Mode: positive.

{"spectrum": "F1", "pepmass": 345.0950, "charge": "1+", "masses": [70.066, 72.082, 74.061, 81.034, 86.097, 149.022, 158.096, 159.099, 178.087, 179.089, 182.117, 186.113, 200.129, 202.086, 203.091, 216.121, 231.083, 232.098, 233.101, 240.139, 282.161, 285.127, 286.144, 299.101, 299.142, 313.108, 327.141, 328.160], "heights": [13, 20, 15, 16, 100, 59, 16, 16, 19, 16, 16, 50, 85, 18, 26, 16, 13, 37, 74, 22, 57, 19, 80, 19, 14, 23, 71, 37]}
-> By mass alone: 86.097 C5H12N+, 81.034 C5H5O+, 74.061 C3H8NO+, 70.066 C4H8N+. Observed at 536 s.

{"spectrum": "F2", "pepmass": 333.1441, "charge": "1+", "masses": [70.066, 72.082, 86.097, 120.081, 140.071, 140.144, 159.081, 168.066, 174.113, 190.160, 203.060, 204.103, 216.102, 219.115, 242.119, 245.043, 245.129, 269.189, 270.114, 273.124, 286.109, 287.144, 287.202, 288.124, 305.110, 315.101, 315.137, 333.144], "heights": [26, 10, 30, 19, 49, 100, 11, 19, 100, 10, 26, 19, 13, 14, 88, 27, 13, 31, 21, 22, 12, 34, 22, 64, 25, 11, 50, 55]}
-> Ion formula probably C17H21N2O5+. Observed at 533 s.
Fragment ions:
m/z 333.144 C17H21N2O5+ precursor
m/z 288.124 C16H18NO4+ (CH3NO lost)
m/z 286.109 C16H16NO4+ (CH5NO lost)
m/z 273.124 C15H17N2O3+ (C2H4O2 lost)
m/z 270.114 C16H16NO3+ (CH5NO2 lost)
m/z 245.129 C14H17N2O2+ (C3H4O3 lost)
m/z 242.119 C15H16NO2+ (C2H5NO3 lost)
m/z 219.115 C12H15N2O2+ (C5H6O3 lost)
m/z 204.103 C12H14NO2+ (C5H7NO3 lost)
m/z 174.113 C8H16NO3+ (C9H5NO2 lost)
m/z 168.066 C8H10NO3+ (C9H11NO2 lost)
m/z 159.081 C11H11O+ (C6H10N2O4 lost)
m/z 140.071 C7H10NO2+ (C10H11NO3 lost)
m/z 120.081 C8H10N+
m/z 86.097 C5H12N+
m/z 72.082 C4H10N+
m/z 70.066 C4H8N+

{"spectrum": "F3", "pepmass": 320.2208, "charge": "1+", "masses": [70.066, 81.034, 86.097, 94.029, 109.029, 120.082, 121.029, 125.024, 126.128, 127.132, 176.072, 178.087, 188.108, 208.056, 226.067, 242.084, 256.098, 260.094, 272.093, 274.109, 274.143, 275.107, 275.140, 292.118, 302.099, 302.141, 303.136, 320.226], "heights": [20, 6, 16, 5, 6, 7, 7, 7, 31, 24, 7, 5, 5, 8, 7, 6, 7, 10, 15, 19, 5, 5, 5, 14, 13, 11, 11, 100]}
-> By mass alone: 126.128 C8H16N+, 125.024 C6H5O3+, 120.082 C8H10N+, 109.029 C6H5O2+, 94.029 C5H4NO+, 86.097 C5H12N+, 81.034 C5H5O+. Observed at 531 s.

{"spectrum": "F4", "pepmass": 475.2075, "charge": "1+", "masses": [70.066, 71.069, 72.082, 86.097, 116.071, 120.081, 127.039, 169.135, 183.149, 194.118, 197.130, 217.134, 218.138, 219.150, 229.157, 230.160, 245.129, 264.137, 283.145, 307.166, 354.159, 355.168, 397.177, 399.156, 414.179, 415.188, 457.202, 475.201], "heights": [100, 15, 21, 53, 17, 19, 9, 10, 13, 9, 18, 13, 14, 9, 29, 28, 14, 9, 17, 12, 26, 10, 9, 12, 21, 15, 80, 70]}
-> Precursor loses C2H4O2 to 415.188. By mass alone: 127.039 C6H7O3+, 120.081 C8H10N+, 116.071 C5H10NO2+, 86.097 C5H12N+, 72.082 C4H10N+. Observed at 535 s.

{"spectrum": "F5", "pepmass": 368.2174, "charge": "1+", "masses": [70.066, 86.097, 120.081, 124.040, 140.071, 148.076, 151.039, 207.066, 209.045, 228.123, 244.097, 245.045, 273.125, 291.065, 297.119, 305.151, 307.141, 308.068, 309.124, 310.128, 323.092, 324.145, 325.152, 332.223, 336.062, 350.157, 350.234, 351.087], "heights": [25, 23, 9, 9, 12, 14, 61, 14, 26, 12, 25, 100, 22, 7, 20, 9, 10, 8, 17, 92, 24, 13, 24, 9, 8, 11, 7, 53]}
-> By mass alone: 148.076 C9H10NO+, 140.071 C7H10NO2+, 124.040 C6H6NO2+, 120.081 C8H10N+, 86.097 C5H12N+. Observed at 532 s.

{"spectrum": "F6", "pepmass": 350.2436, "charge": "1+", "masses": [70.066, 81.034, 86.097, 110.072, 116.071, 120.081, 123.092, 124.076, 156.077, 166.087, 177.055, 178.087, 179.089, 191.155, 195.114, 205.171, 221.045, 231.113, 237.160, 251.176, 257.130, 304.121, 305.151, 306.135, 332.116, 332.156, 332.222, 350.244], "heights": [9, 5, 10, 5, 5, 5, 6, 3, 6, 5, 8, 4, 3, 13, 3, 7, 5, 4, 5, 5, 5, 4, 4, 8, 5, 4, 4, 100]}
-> By mass alone: 156.077 C6H10N3O2+, 124.076 C7H10NO+, 123.092 C7H11N2+, 120.081 C8H10N+, 116.071 C5H10NO2+, 110.072 C5H8N3+, 86.097 C5H12N+, 81.034 C5H5O+. Observed at 539 s.

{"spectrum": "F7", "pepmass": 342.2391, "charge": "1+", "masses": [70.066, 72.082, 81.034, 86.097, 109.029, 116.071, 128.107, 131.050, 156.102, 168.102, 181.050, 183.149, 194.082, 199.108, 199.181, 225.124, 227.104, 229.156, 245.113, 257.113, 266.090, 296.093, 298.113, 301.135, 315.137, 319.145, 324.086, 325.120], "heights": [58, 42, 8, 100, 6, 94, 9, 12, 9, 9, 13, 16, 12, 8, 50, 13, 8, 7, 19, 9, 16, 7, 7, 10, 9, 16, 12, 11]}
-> C17H32N3O4+; most likely C17H31N3O4 as [M+H]+. No structure assigned. Observed at 533 s.
Structure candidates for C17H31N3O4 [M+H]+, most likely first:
Ile-Ile-Pro, CCC(C)C(N)C(=O)NC(C(=O)N1CCCC1C(=O)O)C(C)CC (0.20)
Ile-Leu-Pro, CCC(C)C(N)C(=O)NC(CC(C)C)C(=O)N1CCCC1C(=O)O (0.10)
Leu-Leu-Pro, CC(C)CC(N)C(=O)NC(CC(C)C)C(=O)N1CCCC1C(=O)O (0.10)
Leu-Ile-Pro, CCC(C)C(NC(=O)C(N)CC(C)C)C(=O)N1CCCC1C(=O)O (0.09)
not listed (0.51)
Fragment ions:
m/z 229.156 C11H21N2O3+ (C6H11NO lost)
m/z 227.104 C10H15N2O4+ (C7H17N lost)
m/z 225.124 C11H17N2O3+ (C6H15NO lost)
m/z 199.181 C11H23N2O+ (C6H9NO3 lost)
m/z 199.108 C9H15N2O3+ (C8H17NO lost)
m/z 183.149 C10H19N2O+ (C7H13NO3 lost)
m/z 181.050 C9H9O4+ (C8H23N3 lost)
m/z 168.102 C9H14NO2+ (C8H18N2O2 lost)
m/z 156.102 C8H14NO2+ (C9H18N2O2 lost)
m/z 131.050 C9H7O+
m/z 128.107 C7H14NO+
m/z 116.071 C5H10NO2+
m/z 109.029 C6H5O2+
m/z 86.097 C5H12N+
m/z 81.034 C5H5O+
m/z 72.082 C4H10N+
m/z 70.066 C4H8N+

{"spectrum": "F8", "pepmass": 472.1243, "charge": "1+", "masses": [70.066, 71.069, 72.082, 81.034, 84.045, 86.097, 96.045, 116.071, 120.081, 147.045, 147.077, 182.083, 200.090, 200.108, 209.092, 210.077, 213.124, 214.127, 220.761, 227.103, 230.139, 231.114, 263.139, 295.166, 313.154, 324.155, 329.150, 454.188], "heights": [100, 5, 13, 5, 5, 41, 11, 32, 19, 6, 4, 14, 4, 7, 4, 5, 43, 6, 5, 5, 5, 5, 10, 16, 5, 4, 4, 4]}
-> By mass alone: 120.081 C8H10N+, 116.071 C5H10NO2+, 96.045 C5H6NO+, 86.097 C5H12N+, 81.034 C5H5O+, 70.066 C4H8N+. Observed at 531 s.

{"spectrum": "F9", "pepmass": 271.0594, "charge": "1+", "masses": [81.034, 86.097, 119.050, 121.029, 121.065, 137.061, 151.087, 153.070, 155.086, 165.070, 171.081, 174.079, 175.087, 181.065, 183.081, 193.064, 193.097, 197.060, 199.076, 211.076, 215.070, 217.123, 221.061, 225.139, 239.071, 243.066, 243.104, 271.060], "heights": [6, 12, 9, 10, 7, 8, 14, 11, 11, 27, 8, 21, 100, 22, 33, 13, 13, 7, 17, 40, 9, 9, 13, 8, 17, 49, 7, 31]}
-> Precursor loses CO to 243.066. By mass alone: 151.087 C8H11N2O+, 137.061 C8H9O2+, 121.065 C8H9O+, 81.034 C5H5O+. Observed at 540 s.

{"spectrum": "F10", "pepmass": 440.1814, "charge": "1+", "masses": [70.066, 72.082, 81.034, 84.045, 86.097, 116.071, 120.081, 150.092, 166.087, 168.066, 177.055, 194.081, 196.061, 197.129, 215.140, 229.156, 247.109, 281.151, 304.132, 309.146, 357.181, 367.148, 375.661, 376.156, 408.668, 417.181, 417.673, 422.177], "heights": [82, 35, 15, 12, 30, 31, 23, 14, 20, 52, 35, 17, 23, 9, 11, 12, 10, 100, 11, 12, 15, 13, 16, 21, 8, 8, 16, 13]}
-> Ion formula probably C23H26N3O6+. Observed at 534 s.
Fragment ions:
m/z 357.181 C20H25N2O4+ (C3HNO2 lost)
m/z 309.146 C15H21N2O5+ (C8H5NO lost)
m/z 304.132 C17H20O5+•
m/z 281.151 C14H21N2O4+ (C9H5NO2 lost)
m/z 247.109 C13H15N2O3+ (C10H11NO3 lost)
m/z 215.140 C10H19N2O3+
m/z 197.129 C10H17N2O2+
m/z 196.061 C9H10NO4+
m/z 194.081 C10H12NO3+
m/z 177.055 C10H9O3+
m/z 168.066 C8H10NO3+
m/z 166.087 C9H12NO2+
m/z 150.092 C9H12NO+
m/z 120.081 C8H10N+
m/z 116.071 C5H10NO2+
m/z 86.097 C5H12N+
m/z 84.045 C4H6NO+
m/z 81.034 C5H5O+
m/z 72.082 C4H10N+
m/z 70.066 C4H8N+

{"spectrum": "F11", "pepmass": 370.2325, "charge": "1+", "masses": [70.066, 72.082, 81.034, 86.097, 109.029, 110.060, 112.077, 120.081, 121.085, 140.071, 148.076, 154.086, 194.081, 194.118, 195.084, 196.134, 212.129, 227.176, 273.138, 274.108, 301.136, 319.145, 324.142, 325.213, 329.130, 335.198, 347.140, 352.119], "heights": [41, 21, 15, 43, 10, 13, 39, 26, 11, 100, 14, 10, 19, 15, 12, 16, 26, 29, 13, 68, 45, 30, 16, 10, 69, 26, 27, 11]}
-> Ion formula probably C18H32N3O5+. Observed at 538 s.
Fragment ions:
m/z 335.198 C18H27N2O4+ (H2O + NH3 lost)
m/z 325.213 C17H29N2O4+ (CH3NO lost)
m/z 273.138 C16H19NO3+•
m/z 227.176 C12H23N2O2+ (C6H9NO3 lost)
m/z 212.129 C11H18NO3+ (C7H14N2O2 lost)
m/z 196.134 C11H18NO2+ (C7H14N2O3 lost)
m/z 194.118 C11H16NO2+ (C7H16N2O3 lost)
m/z 194.081 C10H12NO3+ (C8H20N2O2 lost)
m/z 154.086 C8H12NO2+
m/z 148.076 C9H10NO+
m/z 140.071 C7H10NO2+
m/z 120.081 C8H10N+
m/z 112.077 C6H10NO+
m/z 110.060 C6H8NO+
m/z 109.029 C6H5O2+
m/z 86.097 C5H12N+
m/z 81.034 C5H5O+
m/z 72.082 C4H10N+
m/z 70.066 C4H8N+

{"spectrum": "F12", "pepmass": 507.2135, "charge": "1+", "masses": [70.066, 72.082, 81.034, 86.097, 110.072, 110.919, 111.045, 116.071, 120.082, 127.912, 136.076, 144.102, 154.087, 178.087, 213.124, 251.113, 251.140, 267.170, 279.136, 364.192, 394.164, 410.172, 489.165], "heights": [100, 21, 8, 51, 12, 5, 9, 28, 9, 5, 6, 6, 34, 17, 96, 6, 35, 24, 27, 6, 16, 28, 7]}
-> By mass alone: 154.087 C8H12NO2+, 144.102 C7H14NO2+, 136.076 C8H10NO+, 120.082 C8H10N+, 116.071 C5H10NO2+, 111.045 C6H7O2+, 110.072 C5H8N3+, 86.097 C5H12N+, 81.034 C5H5O+, 72.082 C4H10N+, 70.066 C4H8N+. Observed at 539 s.

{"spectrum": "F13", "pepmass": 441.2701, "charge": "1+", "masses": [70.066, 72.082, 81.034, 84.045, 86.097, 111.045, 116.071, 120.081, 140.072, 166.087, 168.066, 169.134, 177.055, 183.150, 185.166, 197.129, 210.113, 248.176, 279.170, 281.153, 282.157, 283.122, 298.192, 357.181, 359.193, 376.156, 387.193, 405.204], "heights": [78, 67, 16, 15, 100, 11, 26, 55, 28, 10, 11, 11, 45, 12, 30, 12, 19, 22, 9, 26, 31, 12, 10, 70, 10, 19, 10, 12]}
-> By mass alone: 169.134 C9H17N2O+, 140.072 C7H10NO2+, 120.081 C8H10N+, 116.071 C5H10NO2+, 111.045 C6H7O2+, 86.097 C5H12N+, 84.045 C4H6NO+, 81.034 C5H5O+. Observed at 538 s.

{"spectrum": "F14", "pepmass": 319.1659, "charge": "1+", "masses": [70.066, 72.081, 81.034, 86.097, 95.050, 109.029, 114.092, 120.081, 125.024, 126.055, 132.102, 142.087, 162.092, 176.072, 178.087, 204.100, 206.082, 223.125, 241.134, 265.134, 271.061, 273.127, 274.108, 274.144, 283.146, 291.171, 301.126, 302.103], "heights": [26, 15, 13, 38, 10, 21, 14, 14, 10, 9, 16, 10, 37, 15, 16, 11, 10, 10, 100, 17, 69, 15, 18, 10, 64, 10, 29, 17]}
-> Precursor loses 2 H2O to 283.146. By mass alone: 142.087 C7H12NO2+, 132.102 C6H14NO2+, 126.055 C6H8NO2+, 125.024 C6H5O3+, 120.081 C8H10N+, 114.092 C6H12NO+, 109.029 C6H5O2+, 95.050 C6H7O+, 86.097 C5H12N+, 81.034 C5H5O+, 72.081 C4H10N+, 70.066 C4H8N+. Observed at 540 s.

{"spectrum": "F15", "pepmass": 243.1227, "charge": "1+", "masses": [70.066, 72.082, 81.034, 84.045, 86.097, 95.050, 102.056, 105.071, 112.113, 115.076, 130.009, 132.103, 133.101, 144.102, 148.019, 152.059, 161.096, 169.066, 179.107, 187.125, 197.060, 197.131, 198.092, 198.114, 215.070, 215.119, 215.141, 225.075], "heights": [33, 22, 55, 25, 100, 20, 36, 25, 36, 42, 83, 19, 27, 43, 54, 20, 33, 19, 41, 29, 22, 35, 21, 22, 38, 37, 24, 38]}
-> Precursor loses CH2O2 + H2O to 179.107. By mass alone: 133.101 C10H13+, 132.103 C6H14NO2+, 115.076 C6H11O2+, 112.113 C7H14N+, 105.071 C8H9+, 95.050 C6H7O+, 86.097 C5H12N+, 84.045 C4H6NO+, 81.034 C5H5O+, 72.082 C4H10N+. Observed at 537 s.

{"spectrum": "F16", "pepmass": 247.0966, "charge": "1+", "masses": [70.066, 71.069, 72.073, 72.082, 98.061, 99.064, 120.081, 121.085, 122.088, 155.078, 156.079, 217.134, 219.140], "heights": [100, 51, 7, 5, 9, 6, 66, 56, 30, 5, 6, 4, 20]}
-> By mass alone: 98.061 C5H8NO+, 70.066 C4H8N+. Observed at 530 s.

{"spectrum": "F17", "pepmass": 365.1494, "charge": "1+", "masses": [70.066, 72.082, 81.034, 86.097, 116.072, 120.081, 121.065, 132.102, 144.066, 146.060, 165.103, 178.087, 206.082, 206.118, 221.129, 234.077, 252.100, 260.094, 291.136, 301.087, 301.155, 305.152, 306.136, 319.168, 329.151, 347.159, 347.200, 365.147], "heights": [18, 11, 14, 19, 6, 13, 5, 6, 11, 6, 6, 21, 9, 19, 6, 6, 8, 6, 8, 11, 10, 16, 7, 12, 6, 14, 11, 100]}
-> Tentative formulas, best first: C21H21N2O4+, score 0.58. The first would be C21H20N2O4 as [M+H]+. If C21H21N2O4+: main product ions: 301.087 C20H13O3+, 260.094 C14H14NO4+, 234.077 C12H12NO4+, 206.118 C12H16NO2+, 206.082 C11H12NO3+, 178.087 C10H12NO2+, 165.103 C9H13N2O+, 146.060 C9H8NO+, 144.066 C6H10NO3+, 121.065 C8H9O+, 120.081 C8H10N+, 116.072 C5H10NO2+, 86.097 C5H12N+, 81.034 C5H5O+, 72.082 C4H10N+, 70.066 C4H8N+. Observed at 533 s.

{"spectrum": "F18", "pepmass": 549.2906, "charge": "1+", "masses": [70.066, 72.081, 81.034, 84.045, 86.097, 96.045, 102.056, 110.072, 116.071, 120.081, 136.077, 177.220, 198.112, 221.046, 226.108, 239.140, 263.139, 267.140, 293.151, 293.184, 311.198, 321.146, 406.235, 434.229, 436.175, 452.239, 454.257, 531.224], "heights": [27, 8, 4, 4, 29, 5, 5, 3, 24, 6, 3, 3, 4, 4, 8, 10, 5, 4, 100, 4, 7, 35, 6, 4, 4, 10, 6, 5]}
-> By mass alone: 120.081 C8H10N+, 116.071 C5H10NO2+, 86.097 C5H12N+, 72.081 C4H10N+, 70.066 C4H8N+. Observed at 539 s.

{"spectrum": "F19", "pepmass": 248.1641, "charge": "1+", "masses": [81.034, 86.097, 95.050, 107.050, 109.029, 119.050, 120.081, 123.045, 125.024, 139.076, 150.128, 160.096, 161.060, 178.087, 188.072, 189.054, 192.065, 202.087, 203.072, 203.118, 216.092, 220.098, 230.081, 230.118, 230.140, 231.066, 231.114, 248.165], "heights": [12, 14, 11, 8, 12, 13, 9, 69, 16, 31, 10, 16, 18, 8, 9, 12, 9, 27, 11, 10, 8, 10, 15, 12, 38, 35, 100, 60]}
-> Ion formula probably C15H22NO2+. Observed at 540 s.

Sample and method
Source given for the study: cereal vinegar sediment (food)
Instrument: Q Exactive HF-X
Preparation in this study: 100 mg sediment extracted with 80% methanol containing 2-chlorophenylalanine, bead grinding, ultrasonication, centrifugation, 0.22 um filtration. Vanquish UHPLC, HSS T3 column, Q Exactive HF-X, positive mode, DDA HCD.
Method: positive mode, HSS T3, Q Exactive HF-X
Material: cereal vinegar sediment
Extract: 80% methanol
Data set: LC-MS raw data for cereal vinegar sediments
